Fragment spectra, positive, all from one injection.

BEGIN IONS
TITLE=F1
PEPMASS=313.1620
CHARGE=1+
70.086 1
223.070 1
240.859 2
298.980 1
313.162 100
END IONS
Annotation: Composition C14H26NaO6+; not identified further. Another ion of the same compound would help confirm this. Observed at 16.4 min.

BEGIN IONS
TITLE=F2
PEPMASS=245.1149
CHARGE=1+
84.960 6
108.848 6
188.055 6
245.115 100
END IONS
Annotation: Composition C13H18NaO3+; not identified further. Another ion of the same compound would help confirm this. Observed at 16.6 min.

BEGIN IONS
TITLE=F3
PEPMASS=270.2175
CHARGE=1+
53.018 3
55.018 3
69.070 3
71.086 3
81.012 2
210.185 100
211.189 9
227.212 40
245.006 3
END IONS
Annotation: C14H28N3O2+; most likely C14H27N3O2 as [M+H]+. No structure assigned. Estimated probability 0.88. Observed at 16.6 min.
Peak formulas, by exact mass: 227.212 = C13H27N2O+ (HNCO lost); 210.185 = C13H24NO+ (CH4N2O lost)

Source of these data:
Species: Pavona decussata
Instrument: ThermoTM Q-ExactiveTM mass spectrometer
Preparation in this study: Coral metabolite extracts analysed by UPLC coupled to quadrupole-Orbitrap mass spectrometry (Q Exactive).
Material: coral
Dataset: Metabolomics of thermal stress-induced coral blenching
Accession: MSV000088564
